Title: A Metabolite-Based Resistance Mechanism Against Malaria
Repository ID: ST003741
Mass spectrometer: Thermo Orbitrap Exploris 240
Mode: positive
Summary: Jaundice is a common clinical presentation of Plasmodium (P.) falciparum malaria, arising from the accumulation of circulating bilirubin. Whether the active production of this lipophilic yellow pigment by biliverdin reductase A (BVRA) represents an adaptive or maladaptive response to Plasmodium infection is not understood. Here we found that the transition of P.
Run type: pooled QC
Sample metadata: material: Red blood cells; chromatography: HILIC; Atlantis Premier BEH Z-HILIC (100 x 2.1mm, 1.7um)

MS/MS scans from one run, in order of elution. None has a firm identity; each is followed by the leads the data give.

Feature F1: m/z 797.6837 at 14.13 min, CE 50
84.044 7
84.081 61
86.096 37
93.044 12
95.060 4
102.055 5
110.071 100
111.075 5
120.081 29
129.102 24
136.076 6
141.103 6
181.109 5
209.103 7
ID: Low-mass fragments fit 129.102 C6H13N2O+, 120.081 C8H10N+, 110.071 C5H8N3+, 102.055 C4H8NO2+, 93.044 C5H5N2+, 86.096 C5H12N+, 84.081 C5H10N+, 84.044 C4H6NO+. Commonly read as 120.081 (phenylalanine immonium), 110.071 (histidine immonium), 86.096 (leucine or isoleucine immonium), though other structures fit. Formula: undetermined. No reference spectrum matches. The spectrum may be mixed.

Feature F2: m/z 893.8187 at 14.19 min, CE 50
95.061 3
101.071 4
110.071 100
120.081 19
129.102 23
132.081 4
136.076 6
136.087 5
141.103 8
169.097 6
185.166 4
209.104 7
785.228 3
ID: Low-mass fragments fit 169.097 C8H13N2O2+, 136.076 C8H10NO+, 129.102 C6H13N2O+, 120.081 C8H10N+, 110.071 C5H8N3+. Commonly read as 120.081 (phenylalanine immonium), 110.071 (histidine immonium), though other structures fit. Formula: undetermined. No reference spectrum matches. The spectrum may be mixed.

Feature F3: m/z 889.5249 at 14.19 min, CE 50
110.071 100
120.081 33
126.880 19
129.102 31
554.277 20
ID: Low-mass fragments fit 129.102 C6H13N2O+, 120.081 C8H10N+, 110.071 C5H8N3+. Commonly read as 120.081 (phenylalanine immonium), 110.071 (histidine immonium), though other structures fit. Formula: undetermined. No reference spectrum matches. The spectrum may be mixed.

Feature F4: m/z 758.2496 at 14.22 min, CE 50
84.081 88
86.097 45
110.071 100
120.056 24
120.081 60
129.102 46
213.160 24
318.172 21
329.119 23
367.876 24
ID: Low-mass fragments fit 129.102 C6H13N2O+, 120.081 C8H10N+, 110.071 C5H8N3+, 86.097 C5H12N+, 84.081 C5H10N+. Commonly read as 120.081 (phenylalanine immonium), 110.071 (histidine immonium), 86.097 (leucine or isoleucine immonium), though other structures fit. Formula: undetermined. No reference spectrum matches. The spectrum may be mixed.

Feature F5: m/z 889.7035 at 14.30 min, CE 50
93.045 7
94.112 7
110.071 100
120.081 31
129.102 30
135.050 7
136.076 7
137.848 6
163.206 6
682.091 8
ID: Low-mass fragments fit 136.076 C8H10NO+, 129.102 C6H13N2O+, 120.081 C8H10N+, 110.071 C5H8N3+, 93.045 C5H5N2+. Commonly read as 120.081 (phenylalanine immonium), 110.071 (histidine immonium), though other structures fit. Formula: undetermined. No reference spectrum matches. The spectrum may be mixed.

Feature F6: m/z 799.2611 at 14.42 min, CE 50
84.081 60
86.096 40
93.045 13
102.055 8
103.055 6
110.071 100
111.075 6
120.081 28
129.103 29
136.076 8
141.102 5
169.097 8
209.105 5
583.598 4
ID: Low-mass fragments fit 169.097 C8H13N2O2+, 141.102 C7H13N2O+, 136.076 C8H10NO+, 129.103 C6H13N2O+, 120.081 C8H10N+, 110.071 C5H8N3+, 103.055 C8H7+, 102.055 C4H8NO2+, 93.045 C5H5N2+, 86.096 C5H12N+, 84.081 C5H10N+. Commonly read as 120.081 (phenylalanine immonium), 110.071 (histidine immonium), 86.096 (leucine or isoleucine immonium), though other structures fit. Formula: undetermined. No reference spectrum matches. The spectrum may be mixed.

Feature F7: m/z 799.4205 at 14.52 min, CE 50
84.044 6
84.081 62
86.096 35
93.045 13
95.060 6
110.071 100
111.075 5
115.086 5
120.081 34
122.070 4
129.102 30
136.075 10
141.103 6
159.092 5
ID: Low-mass fragments fit 141.103 C7H13N2O+, 136.075 C8H10NO+, 129.102 C6H13N2O+, 120.081 C8H10N+, 110.071 C5H8N3+, 95.060 C5H7N2+, 93.045 C5H5N2+, 86.096 C5H12N+, 84.081 C5H10N+, 84.044 C4H6NO+. Commonly read as 120.081 (phenylalanine immonium), 110.071 (histidine immonium), 86.096 (leucine or isoleucine immonium), though other structures fit. Formula: undetermined. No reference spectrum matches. The spectrum may be mixed.

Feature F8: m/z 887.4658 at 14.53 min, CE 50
101.989 40
110.072 100 C5H8N3+
115.928 46
120.081 47 C8H10N+
182.212 41
321.273 36
ID: Tentatively Examorelin, Cc1[nH]c2ccccc2c1CC(NC(=O)C(N)Cc1cnc[nH]1)C(=O)NC(C)C(=O)NC(Cc1c[nH]c2ccccc12)C(=O)NC(Cc1ccccc1)C(=O)NC(CCCCN)C(N)=O or a related isomer (C47H58N12O6, [M+H]+). Estimated probability 0.57.
Candidates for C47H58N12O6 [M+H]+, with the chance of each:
  Examorelin, Cc1[nH]c2ccccc2c1CC(NC(=O)C(N)Cc1cnc[nH]1)C(=O)NC(C)C(=O)NC(Cc1c[nH]c2ccccc12)C(=O)NC(Cc1ccccc1)C(=O)NC(CCCCN)C(N)=O (0.57)
  something else (0.43)
